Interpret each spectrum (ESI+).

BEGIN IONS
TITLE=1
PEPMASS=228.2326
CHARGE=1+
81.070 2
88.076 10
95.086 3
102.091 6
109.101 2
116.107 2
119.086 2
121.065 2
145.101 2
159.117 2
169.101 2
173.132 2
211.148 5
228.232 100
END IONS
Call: [M+H]+ of C14H29NO; a weak lead is Tetradecanamide, CCCCCCCCCCCCCC(N)=O or something close to it. Observed at 385 s.
Peak formulas, by exact mass: 81.070 C6H9+; 88.076 C4H10NO+; 95.086 C7H11+; 102.091 C5H12NO+; 109.101 C8H13+; 116.107 C6H14NO+; 228.232 precursor
Ranked candidates for C14H29NO [M+H]+: Tetradecanamide, CCCCCCCCCCCCCC(N)=O (0.56); NN-Dimethyllauramide, CCCCCCCCCCCC(=O)N(C)C (0.05); none of these (0.39)

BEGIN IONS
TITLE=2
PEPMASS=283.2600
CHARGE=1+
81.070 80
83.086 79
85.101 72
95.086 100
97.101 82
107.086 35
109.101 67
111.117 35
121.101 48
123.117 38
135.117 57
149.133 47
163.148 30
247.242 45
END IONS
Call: Fragments with one fitting formula: 83.086 C6H11+, 81.070 C6H9+. Observed at 392 s.

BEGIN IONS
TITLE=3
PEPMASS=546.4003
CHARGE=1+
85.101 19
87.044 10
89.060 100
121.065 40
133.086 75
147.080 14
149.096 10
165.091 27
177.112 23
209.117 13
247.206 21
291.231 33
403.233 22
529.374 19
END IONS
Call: [M+NH4]+ of C29H52O8; a weak lead is CCCCCCCCCc1ccc(OCCOCCOCCOCCOCCOCCOCCO)cc1 or something close to it. Observed at 390 s.
Peak formulas, by exact mass: 85.101 C6H13+; 87.044 C4H7O2+; 121.065 C8H9O+; 147.080 C10H11O+; 149.096 C10H13O+; 165.091 C10H13O2+; 209.117 C12H17O3+; 247.206 C17H27O+; 291.231 C19H31O2+; 403.233 C20H35O8+; 529.374 C29H53O8+ (NH3 lost)
Ranked candidates for C29H52O8 [M+NH4]+: CCCCCCCCCc1ccc(OCCOCCOCCOCCOCCOCCOCCO)cc1 (0.22); CCCCCCC(C)(C)c1ccc(OCCOCCOCCOCCOCCOCCOCCO)cc1 (0.18); none of these (0.60)

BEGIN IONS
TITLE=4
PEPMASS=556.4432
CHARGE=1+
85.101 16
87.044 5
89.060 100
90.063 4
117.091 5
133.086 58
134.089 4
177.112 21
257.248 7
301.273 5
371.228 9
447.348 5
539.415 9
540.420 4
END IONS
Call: [M+NH4]+ of C28H58O9; a weak lead is Octaethylene glycol monododecyl ether, CCCCCCCCCCCCOCCOCCOCCOCCOCCOCCOCCOCCO or something close to it. Class: Organooxygen compounds. Observed at 395 s.
Peak formulas, by exact mass: 85.101 C6H13+; 87.044 C4H7O2+; 89.060 C4H9O2+; 117.091 C6H13O2+; 133.086 C6H13O3+; 177.112 C8H17O4+; 257.248 C16H33O2+; 301.273 C18H37O3+; 371.228 C16H35O9+; 539.415 C28H59O9+ (NH3 lost)
Ranked candidates for C28H58O9 [M+NH4]+: Octaethylene glycol monododecyl ether, CCCCCCCCCCCCOCCOCCOCCOCCOCCOCCOCCOCCO (0.35); none of these (0.65)

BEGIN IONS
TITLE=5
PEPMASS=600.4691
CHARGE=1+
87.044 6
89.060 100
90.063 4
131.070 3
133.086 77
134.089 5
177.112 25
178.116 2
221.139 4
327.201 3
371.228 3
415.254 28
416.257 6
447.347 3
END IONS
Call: [M+NH4]+ of C30H62O10; probably Polidocanol, CCCCCCCCCCCCOCCOCCOCCOCCOCCOCCOCCOCCOCCO or a near isomer. Observed at 387 s.
Peak formulas, by exact mass: 87.044 C4H7O2+; 89.060 C4H9O2+; 133.086 C6H13O3+; 177.112 C8H17O4+; 221.139 C10H21O5+; 415.254 C18H39O10+
Ranked candidates for C30H62O10 [M+NH4]+: Polidocanol, CCCCCCCCCCCCOCCOCCOCCOCCOCCOCCOCCOCCOCCO (0.73); none of these (0.27)

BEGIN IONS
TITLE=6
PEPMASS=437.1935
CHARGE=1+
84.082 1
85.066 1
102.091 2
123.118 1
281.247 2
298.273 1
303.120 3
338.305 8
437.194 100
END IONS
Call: The ion is C24H30NaO6+. This scan alone may not settle the call. Observed at 391 s.

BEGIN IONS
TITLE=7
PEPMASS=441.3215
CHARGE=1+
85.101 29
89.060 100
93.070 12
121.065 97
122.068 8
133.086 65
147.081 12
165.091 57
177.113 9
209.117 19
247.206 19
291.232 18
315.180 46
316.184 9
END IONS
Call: [M+H]+ of C25H44O6; a weak lead is CCCCCCCCCc1ccc(OCCOCCOCCOCCOCCO)cc1 or something close to it. Observed at 387 s.
Peak formulas, by exact mass: 85.101 C6H13+; 93.070 C7H9+; 121.065 C8H9O+; 147.081 C10H11O+; 165.091 C10H13O2+; 209.117 C12H17O3+; 247.206 C17H27O+; 291.232 C19H31O2+; 315.180 C16H27O6+
Ranked candidates for C25H44O6 [M+H]+: CCCCCCC(C)(C)c1ccc(OCCOCCOCCOCCOCCO)cc1 (0.23); CCCCCCCCCc1ccc(OCCOCCOCCOCCOCCO)cc1 (0.22); none of these (0.55)

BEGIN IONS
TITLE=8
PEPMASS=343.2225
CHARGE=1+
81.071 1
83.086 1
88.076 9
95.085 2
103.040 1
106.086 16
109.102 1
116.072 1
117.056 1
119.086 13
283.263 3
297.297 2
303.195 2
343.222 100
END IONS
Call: Fragments with one fitting formula: 119.086 C9H11+, 106.086 C4H12NO2+, 95.085 C7H11+, 88.076 C4H10NO+, 83.086 C6H11+. Ranked ion formulas (unconfirmed): C17H31N2O5+, score 0.30. Observed at 398 s.

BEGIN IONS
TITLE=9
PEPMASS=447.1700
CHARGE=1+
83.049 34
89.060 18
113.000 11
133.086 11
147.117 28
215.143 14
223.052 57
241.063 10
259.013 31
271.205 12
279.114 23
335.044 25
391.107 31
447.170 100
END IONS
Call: Tentative composition C20H33O7P2+. Observed at 399 s.
Peak formulas, by exact mass: 83.049 C5H7O+; 89.060 C4H9O2+; 113.000 CH6O4P+; 133.086 C6H13O3+; 147.117 C11H15+; 215.143 C15H19O+; 223.052 C11H12O3P+; 241.063 C11H14O4P+; 259.013 C6H13O7P2+; 271.205 C19H27O+; 279.114 C15H20O3P+; 335.044 C12H17O7P2+; 391.107 C16H25O7P2+ (C4H8 lost); 447.170 precursor

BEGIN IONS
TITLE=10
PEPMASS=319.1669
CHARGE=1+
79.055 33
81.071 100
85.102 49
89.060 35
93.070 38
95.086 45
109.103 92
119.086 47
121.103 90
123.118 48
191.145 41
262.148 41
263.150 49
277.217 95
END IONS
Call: Fragments with one fitting formula: 119.086 C9H11+, 95.086 C7H11+, 93.070 C7H9+, 89.060 C4H9O2+, 85.102 C6H13+, 81.071 C6H9+, 79.055 C6H7+. Possible markers: 89.060 (polyethylene glycol unit). Observed at 388 s.

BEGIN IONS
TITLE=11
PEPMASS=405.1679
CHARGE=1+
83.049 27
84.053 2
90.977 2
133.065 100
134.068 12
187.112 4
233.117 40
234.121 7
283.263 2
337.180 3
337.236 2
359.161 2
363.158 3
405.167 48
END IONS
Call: Fragments with one fitting formula: 83.049 C5H7O+. Ranked ion formulas (unconfirmed): C17H29N2O7S+, score 0.14. Observed at 389 s.

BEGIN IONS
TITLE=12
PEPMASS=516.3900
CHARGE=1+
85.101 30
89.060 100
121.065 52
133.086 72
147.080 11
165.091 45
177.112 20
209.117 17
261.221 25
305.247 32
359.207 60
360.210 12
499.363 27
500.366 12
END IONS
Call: [M+NH4]+ of C28H50O7; a weak lead is CCCCCCCCCCc1ccc(OCCOCCOCCOCCOCCOCCO)cc1 or something close to it. Observed at 399 s.
Peak formulas, by exact mass: 85.101 C6H13+; 121.065 C8H9O+; 147.080 C10H11O+; 165.091 C10H13O2+; 209.117 C12H17O3+; 261.221 C18H29O+; 359.207 C18H31O7+; 499.363 C28H51O7+ (NH3 lost)
Ranked candidates for C28H50O7 [M+NH4]+: CCCCCCCCCCc1ccc(OCCOCCOCCOCCOCCOCCO)cc1 (0.30); CCCCCCCC(C)(C)c1ccc(OCCOCCOCCOCCOCCOCCO)cc1 (in silico) (0.03); none of these (0.67)

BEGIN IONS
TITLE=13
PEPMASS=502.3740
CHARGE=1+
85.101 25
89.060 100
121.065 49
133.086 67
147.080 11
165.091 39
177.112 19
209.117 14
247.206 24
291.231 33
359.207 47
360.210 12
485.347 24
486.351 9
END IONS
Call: [M+NH4]+ of C27H48O7; a weak lead is CCCCCCCCCc1ccc(OCCOCCOCCOCCOCCOCCO)cc1 or something close to it. Observed at 384 s.
Peak formulas, by exact mass: 85.101 C6H13+; 121.065 C8H9O+; 147.080 C10H11O+; 165.091 C10H13O2+; 209.117 C12H17O3+; 247.206 C17H27O+; 359.207 C18H31O7+; 485.347 C27H49O7+ (NH3 lost)
Ranked candidates for C27H48O7 [M+NH4]+: CCCCCCC(C)(C)c1ccc(OCCOCCOCCOCCOCCOCCO)cc1 (0.21); CCCCCCCCCc1ccc(OCCOCCOCCOCCOCCOCCO)cc1 (0.14); none of these (0.65)

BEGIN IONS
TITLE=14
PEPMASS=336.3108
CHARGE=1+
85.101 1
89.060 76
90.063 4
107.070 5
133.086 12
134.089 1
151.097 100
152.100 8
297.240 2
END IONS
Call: [M+NH4]+ of C18H38O4; probably Triethylene Glycol Monododecyl Ether, CCCCCCCCCCCCOCCOCCOCCO or a near isomer. Class: Organooxygen compounds. Observed at 395 s.
Peak formulas, by exact mass: 107.070 C4H11O3+; 151.097 C6H15O4+
Ranked candidates for C18H38O4 [M+NH4]+: Triethylene Glycol Monododecyl Ether, CCCCCCCCCCCCOCCOCCOCCO (0.78); 2-[2-(2-dodecan-2-yloxyethoxy)ethoxy]ethanol, CCCCCCCCCCC(C)OCCOCCOCCO (0.05); 2-[2-(2-dodecan-3-yloxyethoxy)ethoxy]ethanol, CCCCCCCCCC(CC)OCCOCCOCCO (0.04); none of these (0.13)

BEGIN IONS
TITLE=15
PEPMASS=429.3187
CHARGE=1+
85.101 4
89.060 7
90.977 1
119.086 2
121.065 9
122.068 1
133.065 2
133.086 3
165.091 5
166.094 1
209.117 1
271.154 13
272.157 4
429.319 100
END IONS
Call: Tentative composition C22H46NaO6+. Another ion of the same compound would help confirm this. Observed at 400 s.
Peak formulas, by exact mass: 85.101 C6H13+; 119.086 C9H11+; 121.065 C8H9O+; 133.065 C9H9O+; 165.091 C10H13O2+; 429.319 precursor

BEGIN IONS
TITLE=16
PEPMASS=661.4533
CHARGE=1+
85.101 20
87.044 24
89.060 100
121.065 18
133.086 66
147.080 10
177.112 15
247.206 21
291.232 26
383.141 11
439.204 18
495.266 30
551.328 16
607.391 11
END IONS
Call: [M+H]+ of C35H64O11; a weak lead is CCCCCCCCCc1ccc(OCCOCCOCCOCCOCCOCCOCCOCCOCCOCCO)cc1 or something close to it. Observed at 382 s.
Peak formulas, by exact mass: 85.101 C6H13+; 87.044 C4H7O2+; 89.060 C4H9O2+; 121.065 C8H9O+; 133.086 C6H13O3+; 147.080 C10H11O+; 177.112 C8H17O4+; 247.206 C17H27O+; 291.232 C19H31O2+
Ranked candidates for C35H64O11 [M+H]+: CCCCCCCCCc1ccc(OCCOCCOCCOCCOCCOCCOCCOCCOCCOCCO)cc1 (0.28); CC(C)C(C)CC(C)(C)c1ccc(OCCOCCOCCOCCOCCOCCOCCOCCOCCOCCO)cc1 (0.07); CCCCCCC(C)(C)c1ccc(OCCOCCOCCOCCOCCOCCOCCOCCOCCOCCO)cc1 (0.03); CCC(C)CCC(CC)c1ccc(OCCOCCOCCOCCOCCOCCOCCOCCOCCOCCO)cc1 (0.03); CC(C)CCCCCCc1ccc(OCCOCCOCCOCCOCCOCCOCCOCCOCCOCCO)cc1 (0.03); none of these (0.56)

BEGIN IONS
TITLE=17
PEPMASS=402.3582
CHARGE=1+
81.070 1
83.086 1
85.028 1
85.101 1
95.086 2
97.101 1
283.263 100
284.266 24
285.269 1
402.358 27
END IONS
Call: [M]+ of C23H48NO4; probably 2-hexadecanoyloxyethyl-bis(2-hydroxyethyl)-methylazanium, CCCCCCCCCCCCCCCC(=O)OCC[N+](C)(CCO)CCO or a near isomer. Observed at 395 s.
Peak formulas, by exact mass: 283.263 C18H35O2+; 402.358 precursor
Ranked candidates: 2-hexadecanoyloxyethyl-bis(2-hydroxyethyl)-methylazanium, CCCCCCCCCCCCCCCC(=O)OCC[N+](C)(CCO)CCO as [M]+ (0.70); 2-[2-[2-(methylamino)ethoxy]ethoxy]ethyl hexadecanoate, CCCCCCCCCCCCCCCC(=O)OCCOCCOCCNC as [M+H]+ (0.03); none of these (0.27)

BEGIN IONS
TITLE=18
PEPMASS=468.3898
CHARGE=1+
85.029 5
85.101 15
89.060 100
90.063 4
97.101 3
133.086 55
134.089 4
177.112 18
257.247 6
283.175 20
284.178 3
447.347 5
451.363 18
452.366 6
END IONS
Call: Likely formula C24H50O7 ([M+NH4]+, ion C24H54NO7+). Observed at 398 s.
Peak formulas, by exact mass: 85.029 C4H5O2+; 85.101 C6H13+; 257.247 C16H33O2+; 283.175 C12H27O7+; 451.363 C24H51O7+ (NH3 lost)
Ranked candidates for C24H50O7 [M+NH4]+: Hexaethylene glycol monododecyl ether, CCCCCCCCCCCCOCCOCCOCCOCCOCCOCCO (0.35); CCCCCCCCCCC(C)OCCOCCOCCOCCOCCOCCO (in silico) (0.05); none of these (0.60)

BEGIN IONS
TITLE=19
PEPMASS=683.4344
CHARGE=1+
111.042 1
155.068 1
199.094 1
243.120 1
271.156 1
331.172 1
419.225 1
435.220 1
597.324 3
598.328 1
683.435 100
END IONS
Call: [M+Na]+ of C35H64O11; a weak lead is CCCCCCCCCc1ccc(OCCOCCOCCOCCOCCOCCOCCOCCOCCOCCO)cc1 or something close to it. Another ion of the same compound would help confirm this. Observed at 381 s.
Peak formulas, by exact mass: 111.042 C4H8NaO2+; 155.068 C6H12NaO3+; 199.094 C8H16NaO4+; 243.120 C10H20NaO5+; 331.172 C14H28NaO7+; 419.225 C18H36NaO9+; 435.220 C18H36NaO10+; 597.324 C29H50NaO11+ (C6H14 lost); 683.435 precursor

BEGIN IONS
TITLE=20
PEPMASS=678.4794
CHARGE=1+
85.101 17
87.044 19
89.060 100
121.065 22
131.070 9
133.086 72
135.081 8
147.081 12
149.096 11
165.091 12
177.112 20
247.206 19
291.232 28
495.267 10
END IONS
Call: [M+NH4]+ of C35H64O11; a weak lead is CCCCCCCCCc1ccc(OCCOCCOCCOCCOCCOCCOCCOCCOCCOCCO)cc1 or something close to it. Observed at 386 s.
Peak formulas, by exact mass: 85.101 C6H13+; 87.044 C4H7O2+; 89.060 C4H9O2+; 121.065 C8H9O+; 131.070 C6H11O3+; 133.086 C6H13O3+; 135.081 C9H11O+; 147.081 C10H11O+; 149.096 C10H13O+; 165.091 C10H13O2+; 177.112 C8H17O4+; 247.206 C17H27O+; 291.232 C19H31O2+
Ranked candidates for C35H64O11 [M+NH4]+: CCCCCCCCCc1ccc(OCCOCCOCCOCCOCCOCCOCCOCCOCCOCCO)cc1 (0.18); CCCCCCC(C)(C)c1ccc(OCCOCCOCCOCCOCCOCCOCCOCCOCCOCCO)cc1 (0.14); CC(C)CC(C)CC(C)c1ccc(OCCOCCOCCOCCOCCOCCOCCOCCOCCOCCO)cc1 (0.06); none of these (0.62)

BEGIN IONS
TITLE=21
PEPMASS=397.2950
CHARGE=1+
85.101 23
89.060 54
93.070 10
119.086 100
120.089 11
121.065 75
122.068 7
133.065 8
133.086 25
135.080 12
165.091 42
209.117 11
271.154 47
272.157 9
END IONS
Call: [M+H]+ of C23H40O5; a weak lead is nonoxynol 4, CCCCCCCCCc1ccc(OCCOCCOCCOCCO)cc1 or something close to it. Observed at 390 s.
Peak formulas, by exact mass: 85.101 C6H13+; 93.070 C7H9+; 119.086 C9H11+; 121.065 C8H9O+; 133.065 C9H9O+; 135.080 C9H11O+; 165.091 C10H13O2+; 209.117 C12H17O3+; 271.154 C14H23O5+
Ranked candidates for C23H40O5 [M+H]+: CCCCCCC(C)(C)c1ccc(OCCOCCOCCOCCO)cc1 (0.25); nonoxynol 4, CCCCCCCCCc1ccc(OCCOCCOCCOCCO)cc1 (0.19); none of these (0.56)

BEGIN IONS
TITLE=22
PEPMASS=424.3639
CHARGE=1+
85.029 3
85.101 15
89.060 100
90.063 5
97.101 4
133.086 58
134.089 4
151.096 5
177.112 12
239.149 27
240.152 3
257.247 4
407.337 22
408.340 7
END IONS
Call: [M+NH4]+ of C22H46O6; a weak lead is Laureth-5, CCCCCCCCCCCCOCCOCCOCCOCCOCCO or something close to it. Observed at 400 s.
Peak formulas, by exact mass: 85.101 C6H13+; 151.096 C6H15O4+; 239.149 C10H23O6+; 407.337 C22H47O6+ (NH3 lost)
Ranked candidates for C22H46O6 [M+NH4]+: Laureth-5, CCCCCCCCCCCCOCCOCCOCCOCCOCCO (0.63); none of these (0.37)

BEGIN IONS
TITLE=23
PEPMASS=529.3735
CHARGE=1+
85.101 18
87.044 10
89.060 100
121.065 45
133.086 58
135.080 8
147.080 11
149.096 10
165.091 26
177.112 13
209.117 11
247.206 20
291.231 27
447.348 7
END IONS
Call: Likely formula C29H52O8 ([M+H]+, ion C29H53O8+). Observed at 389 s.
Peak formulas, by exact mass: 85.101 C6H13+; 87.044 C4H7O2+; 121.065 C8H9O+; 135.080 C9H11O+; 147.080 C10H11O+; 149.096 C10H13O+; 165.091 C10H13O2+; 209.117 C12H17O3+; 247.206 C17H27O+; 291.231 C19H31O2+; 447.348 C28H47O4+ (CH6O4 lost)
Ranked candidates for C29H52O8 [M+H]+: CCCCCCCCCc1ccc(OCCOCCOCCOCCOCCOCCOCCO)cc1 (0.22); CCCCCCC(C)(C)c1ccc(OCCOCCOCCOCCOCCOCCOCCO)cc1 (0.15); none of these (0.63)

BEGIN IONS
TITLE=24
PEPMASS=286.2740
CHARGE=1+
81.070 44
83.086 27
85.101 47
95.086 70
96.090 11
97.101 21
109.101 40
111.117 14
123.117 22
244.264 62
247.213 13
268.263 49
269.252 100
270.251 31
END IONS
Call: Precursor loses H2O to 268.263, C2H2O to 244.264. Fragments with one fitting formula: 111.117 C8H15+, 97.101 C7H13+, 85.101 C6H13+, 83.086 C6H11+, 81.070 C6H9+. Observed at 386 s.

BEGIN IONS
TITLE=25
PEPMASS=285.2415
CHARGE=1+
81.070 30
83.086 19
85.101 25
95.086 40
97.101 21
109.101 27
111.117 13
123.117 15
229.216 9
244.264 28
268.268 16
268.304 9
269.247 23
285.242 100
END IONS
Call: Tentatively the lipid MG 14:0 (C17H34O4, [M+H-H2O]+). Observed at 384 s.
Peak formulas, by exact mass: 81.070 C6H9+; 83.086 C6H11+; 85.101 C6H13+; 95.086 C7H11+; 97.101 C7H13+; 109.101 C8H13+; 111.117 C8H15+; 229.216 C14H29O2+ (C3H4O lost); 285.242 precursor

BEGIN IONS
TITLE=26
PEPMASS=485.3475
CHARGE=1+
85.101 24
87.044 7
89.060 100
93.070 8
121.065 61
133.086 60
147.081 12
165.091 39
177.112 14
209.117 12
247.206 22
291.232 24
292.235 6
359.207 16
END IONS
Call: [M+H]+ of C27H48O7; a weak lead is CCCCCCCCCc1ccc(OCCOCCOCCOCCOCCOCCO)cc1 or something close to it. Observed at 387 s.
Peak formulas, by exact mass: 85.101 C6H13+; 87.044 C4H7O2+; 93.070 C7H9+; 121.065 C8H9O+; 147.081 C10H11O+; 165.091 C10H13O2+; 209.117 C12H17O3+; 247.206 C17H27O+; 291.232 C19H31O2+; 359.207 C18H31O7+
Ranked candidates for C27H48O7 [M+H]+: CCCCCCCCCc1ccc(OCCOCCOCCOCCOCCOCCO)cc1 (0.12); CCCCCCC(C)(C)c1ccc(OCCOCCOCCOCCOCCOCCO)cc1 (0.12); none of these (0.76)

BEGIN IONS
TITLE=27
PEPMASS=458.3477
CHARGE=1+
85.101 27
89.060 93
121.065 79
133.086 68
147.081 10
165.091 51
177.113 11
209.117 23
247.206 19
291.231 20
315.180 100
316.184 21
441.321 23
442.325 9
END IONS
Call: [M+NH4]+ of C25H44O6; a weak lead is CCCCCCCCCc1ccc(OCCOCCOCCOCCOCCO)cc1 or something close to it. Observed at 384 s.
Peak formulas, by exact mass: 85.101 C6H13+; 121.065 C8H9O+; 147.081 C10H11O+; 165.091 C10H13O2+; 209.117 C12H17O3+; 247.206 C17H27O+; 315.180 C16H27O6+; 441.321 C25H45O6+ (NH3 lost)
Ranked candidates for C25H44O6 [M+NH4]+: CCCCCCC(C)(C)c1ccc(OCCOCCOCCOCCOCCO)cc1 (0.28); CCCCCCCCCc1ccc(OCCOCCOCCOCCOCCO)cc1 (0.14); none of these (0.58)

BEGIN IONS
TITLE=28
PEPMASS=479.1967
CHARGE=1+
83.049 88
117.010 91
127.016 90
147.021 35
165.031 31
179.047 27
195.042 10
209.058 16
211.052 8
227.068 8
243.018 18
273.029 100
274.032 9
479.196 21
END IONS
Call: Likely formula C21H36O8P2 ([M+H]+, ion C21H37O8P2+). Observed at 384 s.
Peak formulas, by exact mass: 83.049 C5H7O+; 127.016 C2H8O4P+; 147.021 C5H8O3P+; 165.031 C5H10O4P+; 179.047 C6H12O4P+; 195.042 C6H12O5P+; 209.058 C7H14O5P+; 211.052 C10H12O3P+; 243.018 C6H13O6P2+; 273.029 C7H15O7P2+; 479.196 precursor
Ranked candidates for C21H36O8P2 [M+H]+: COP(=O)(OC)OCC1(CO)COP(Oc2ccc(C(C)(C)C)cc2C(C)(C)C)OC1 (in silico) (0.13); none of these (0.87)

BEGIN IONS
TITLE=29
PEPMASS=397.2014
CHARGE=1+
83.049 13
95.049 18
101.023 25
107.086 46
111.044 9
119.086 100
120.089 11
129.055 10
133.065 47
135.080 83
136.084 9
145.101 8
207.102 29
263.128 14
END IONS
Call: Likely formula C24H28O5 ([M+H]+, ion C24H29O5+). Observed at 383 s.
Peak formulas, by exact mass: 83.049 C5H7O+; 95.049 C6H7O+; 101.023 C4H5O3+; 107.086 C8H11+; 111.044 C6H7O2+; 119.086 C9H11+; 129.055 C6H9O3+; 133.065 C9H9O+; 135.080 C9H11O+; 145.101 C11H13+; 207.102 C12H15O3+; 263.128 C15H19O4+

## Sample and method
The study covers: Homo sapiens, Propionibacterium acnes
MS platform: Q Exactive
Preparation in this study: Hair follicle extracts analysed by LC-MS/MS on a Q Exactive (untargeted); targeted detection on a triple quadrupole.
Sample metadata: material: hair follicle extract
Dataset: hair follicles propimycin detection
